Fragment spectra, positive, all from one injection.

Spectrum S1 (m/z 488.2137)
361.1284:100[C19H21O7+] 393.1550:86[C20H25O8+] 421.1447:82 439.1605:75[C21H27O10+] 379.1387:73[C19H23O8+] 301.1074:73 343.1175:71[C19H19O6+] 315.1231:69 375.1439:66[C20H23O7+] 319.1178:64 333.1335:63 273.1123:62 453.1706:60 259.0968:58[C15H15O4+] 389.1189:58 283.0966:57 329.1021:55 231.1017:53[C14H15O3+] 287.1281:52 255.1016:52[C16H15O3+] 167.0707:48[C9H11O3+] 407.1270:47 95.0496:47[C6H7O+] 347.1125:46 287.0920:46 227.1078:46[C15H15O2+] 245.1171:45[C15H17O3+] 203.1070:45[C13H15O2+]
Annotation: Ion C22H34NO11+, likely [M+NH4]+ of C22H30O11; structure open. Eluted at 6.9 min.

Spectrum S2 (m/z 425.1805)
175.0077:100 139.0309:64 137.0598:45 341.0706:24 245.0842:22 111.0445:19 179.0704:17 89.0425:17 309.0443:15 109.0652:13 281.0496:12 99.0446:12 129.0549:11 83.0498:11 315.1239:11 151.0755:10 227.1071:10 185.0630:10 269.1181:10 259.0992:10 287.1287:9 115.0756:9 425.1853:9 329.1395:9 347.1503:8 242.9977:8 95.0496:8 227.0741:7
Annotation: Ion formula C21H29O9+; adduct and structure open. A better scan would help confirm this. Eluted at 6.9 min.

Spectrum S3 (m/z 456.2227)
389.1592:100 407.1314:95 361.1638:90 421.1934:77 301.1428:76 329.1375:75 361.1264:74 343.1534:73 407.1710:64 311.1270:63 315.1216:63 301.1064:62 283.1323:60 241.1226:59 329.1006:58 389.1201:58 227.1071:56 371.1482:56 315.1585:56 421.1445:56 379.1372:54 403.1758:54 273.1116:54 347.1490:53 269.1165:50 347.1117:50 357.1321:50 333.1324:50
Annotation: Ion C22H34NO9+, likely [M+NH4]+ of C22H30O9; structure open. Eluted at 6.9 min.

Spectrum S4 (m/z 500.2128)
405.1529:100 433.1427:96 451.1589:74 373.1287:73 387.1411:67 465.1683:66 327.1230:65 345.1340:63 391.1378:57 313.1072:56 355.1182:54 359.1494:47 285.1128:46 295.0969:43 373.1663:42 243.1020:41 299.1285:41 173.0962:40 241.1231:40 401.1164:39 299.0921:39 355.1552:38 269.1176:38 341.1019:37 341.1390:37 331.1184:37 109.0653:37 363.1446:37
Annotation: Ion formula C23H34NO11+; adduct and structure open. Eluted at 6.7 min.

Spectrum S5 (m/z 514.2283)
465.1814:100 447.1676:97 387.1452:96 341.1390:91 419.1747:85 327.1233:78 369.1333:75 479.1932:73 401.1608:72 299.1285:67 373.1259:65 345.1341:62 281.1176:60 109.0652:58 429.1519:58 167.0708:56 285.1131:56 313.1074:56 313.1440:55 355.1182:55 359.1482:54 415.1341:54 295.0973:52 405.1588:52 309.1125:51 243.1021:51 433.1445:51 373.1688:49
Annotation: Ion C24H36NO11+, likely [M+NH4]+ of C24H32O11; structure open. Eluted at 6.9 min.

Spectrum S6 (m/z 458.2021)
409.1476:100 391.1385:96[C20H23O8+] 363.1437:93[C19H23O7+] 331.1176:87[C18H19O6+] 303.1229:81 423.1602:67 285.1123:67 345.1332:64[C19H21O6+] 349.1282:62[C18H21O7+] 271.0969:54 289.1077:53 377.1223:52 243.1017:51[C15H15O3+] 313.1070:51[C18H17O5+] 257.1174:49 317.1387:48[C18H21O5+] 359.1122:44[C19H19O7+] 381.1550:43[C19H25O8+] 275.1281:42[C16H19O4+] 331.1546:41[C19H23O5+] 345.1704:41[C20H25O5+] 299.0914:39 377.1607:38[C20H25O7+] 215.1069:38[C14H15O2+] 335.1492:38[C18H23O6+] 231.1017:36[C14H15O3+] 317.1019:35 313.1433:35[C19H21O4+]
Annotation: Ion C21H32NO10+, likely [M+NH4]+ of C21H28O10; structure open. Eluted at 6.9 min.

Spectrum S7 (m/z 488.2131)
361.1280:100[C19H21O7+] 421.1469:97 393.1552:82[C20H25O8+] 375.1437:72[C20H23O7+] 315.1230:72 439.1589:65 333.1336:64 343.1174:62[C19H19O6+] 453.1743:60 301.1072:60 379.1387:59[C19H23O8+] 273.1125:59 329.1021:55 319.1178:51 245.1174:49[C15H17O3+] 283.0966:47 287.1282:46 255.1026:46[C16H15O3+] 411.1677:46 231.1014:45[C14H15O3+] 347.1493:45[C19H23O6+] 347.1126:45 167.0706:45[C9H11O3+] 389.1194:44 407.1280:43 403.1311:41 259.0966:41[C15H15O4+] 217.0863:40[C13H13O3+]
Annotation: Ion formula probably C22H34NO11+. Eluted at 6.7 min.

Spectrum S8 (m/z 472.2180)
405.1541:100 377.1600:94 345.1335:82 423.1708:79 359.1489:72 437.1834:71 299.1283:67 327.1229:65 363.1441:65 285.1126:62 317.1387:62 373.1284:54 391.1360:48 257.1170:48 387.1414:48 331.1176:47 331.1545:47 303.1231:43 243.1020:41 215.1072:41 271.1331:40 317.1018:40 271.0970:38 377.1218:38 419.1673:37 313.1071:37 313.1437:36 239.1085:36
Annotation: Ion C22H34NO10+, likely [M+NH4]+ of C22H30O10; structure open. Eluted at 6.9 min.

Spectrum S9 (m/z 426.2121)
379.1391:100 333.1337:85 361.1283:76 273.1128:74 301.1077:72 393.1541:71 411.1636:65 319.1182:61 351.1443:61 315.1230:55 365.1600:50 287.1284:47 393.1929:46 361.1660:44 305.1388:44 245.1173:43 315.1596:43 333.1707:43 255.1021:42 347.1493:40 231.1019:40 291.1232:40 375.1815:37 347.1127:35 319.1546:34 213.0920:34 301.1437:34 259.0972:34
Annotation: Likely calcium adduct ion: CaC15H36N3O8+. Eluted at 6.8 min.

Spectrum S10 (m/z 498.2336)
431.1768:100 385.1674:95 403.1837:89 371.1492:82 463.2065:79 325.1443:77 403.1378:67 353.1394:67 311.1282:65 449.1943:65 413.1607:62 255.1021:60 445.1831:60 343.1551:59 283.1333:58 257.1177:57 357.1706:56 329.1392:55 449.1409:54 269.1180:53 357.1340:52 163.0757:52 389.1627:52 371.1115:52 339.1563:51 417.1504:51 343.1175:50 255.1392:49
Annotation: Ion formula probably C24H36NO10+. Eluted at 6.8 min.

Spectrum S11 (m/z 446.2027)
379.1375:100 319.1176:97[C17H19O6+] 397.1497:96[C19H25O9+] 351.1440:93[C18H23O7+] 273.1121:72 291.1229:69 337.1281:64[C17H21O7+] 259.0966:60 411.1636:57 333.1332:56[C18H21O6+] 347.1125:55[C18H19O7+] 231.1018:53[C14H15O3+] 301.1073:50[C17H17O5+] 277.1074:49 245.1172:49[C15H17O3+] 365.1225:48[C18H21O8+] 305.1020:46 305.1383:46[C17H21O5+] 287.0915:46 213.0919:40[C14H13O2+] 369.1543:38[C18H25O8+] 217.0862:36[C13H13O3+] 361.1277:35[C19H21O7+] 446.1971:34 167.0709:31[C9H11O3+] 287.1278:31[C17H19O4+] 245.0813:30[C14H13O4+] 95.0498:29[C6H7O+]
Annotation: Ion C20H32NO10+, likely [M+NH4]+ of C20H28O10; structure open. Eluted at 6.7 min.

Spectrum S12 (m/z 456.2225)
421.1943:100 407.1328:97 361.1281:96[C19H21O7+] 389.1605:91[C21H25O7+] 343.1545:82[C20H23O5+] 361.1655:79[C20H25O6+] 407.1718:77[C21H27O8+] 301.1074:76 283.1331:72 389.1216:69 329.1019:69 301.1440:69 371.1492:66[C21H23O6+] 421.1456:66 315.1230:65 403.1773:64[C22H27O7+] 329.1389:62[C19H21O5+] 287.1281:61 379.1382:58[C19H23O8+] 347.1121:58 273.1124:55 283.0972:52 347.1498:52[C19H23O6+] 393.1540:52[C20H25O8+] 311.1281:50[C19H19O4+] 333.1337:49 269.1176:49 315.1593:48[C19H23O4+]
Annotation: Ion C22H34NO9+, likely [M+NH4]+ of C22H30O9; structure open. Eluted at 6.7 min.

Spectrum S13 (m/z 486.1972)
391.1381:100[C20H23O8+] 437.1338:90 419.1807:90[C18H29NO10+•] 359.1501:86[C20H23O6+] 341.1388:83[C20H21O5+] 419.1313:81 359.1126:77[C19H19O7+] 373.1657:76[C21H25O6+] 313.1438:74[C19H21O4+] 391.1769:74[C21H27O7+] 345.1339:74[C19H21O6+] 313.1075:74 451.1993:72 299.1285:72 331.1180:70 377.1225:68[C19H21O8+] 271.0972:65 331.1551:62[C19H23O5+] 243.1020:61[C15H15O3+] 285.1129:61 433.1881:60 451.1553:60 373.1274:58 271.1332:58[C17H19O3+] 387.1465:58 377.1613:57[C20H25O7+] 253.1246:56 299.0920:55
Annotation: Ion formula probably C22H32NO11+. Eluted at 6.8 min.

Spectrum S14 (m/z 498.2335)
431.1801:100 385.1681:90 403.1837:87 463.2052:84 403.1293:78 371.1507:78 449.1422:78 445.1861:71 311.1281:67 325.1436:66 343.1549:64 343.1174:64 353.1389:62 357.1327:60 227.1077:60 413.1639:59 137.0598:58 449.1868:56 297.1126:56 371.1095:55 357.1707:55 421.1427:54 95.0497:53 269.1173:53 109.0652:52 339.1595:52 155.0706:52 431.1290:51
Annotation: Ion formula C24H36NO10+; adduct and structure open. A better scan would help confirm this. Eluted at 6.7 min.

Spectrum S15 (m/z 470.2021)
421.1458:100 375.1435:89[C20H23O7+] 403.1384:76[C21H23O8+] 435.1571:71 343.1177:66[C19H19O6+] 315.1229:63 297.1123:58 361.1283:56[C19H21O7+] 357.1706:50[C21H25O5+] 357.1330:48[C20H21O6+] 269.1178:47 347.1492:45[C19H23O6+] 329.1383:44[C19H21O5+] 453.1724:42 393.1530:41 283.0967:41 287.1281:41[C17H19O4+] 271.1331:41[C17H19O3+] 255.1020:41[C16H15O3+] 301.1435:40[C18H21O4+] 403.1775:38 343.1550:36[C20H23O5+] 241.1228:36[C16H17O2+] 227.1078:35[C15H15O2+] 385.1710:35 389.1621:35 417.1975:34 301.1075:34
Annotation: Ion C22H32NO10+, likely [M+NH4]+ of C22H28O10; structure open. Eluted at 6.8 min.

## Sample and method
Source given for the study: environmental samples
Acquired on: Q Exactive
Preparation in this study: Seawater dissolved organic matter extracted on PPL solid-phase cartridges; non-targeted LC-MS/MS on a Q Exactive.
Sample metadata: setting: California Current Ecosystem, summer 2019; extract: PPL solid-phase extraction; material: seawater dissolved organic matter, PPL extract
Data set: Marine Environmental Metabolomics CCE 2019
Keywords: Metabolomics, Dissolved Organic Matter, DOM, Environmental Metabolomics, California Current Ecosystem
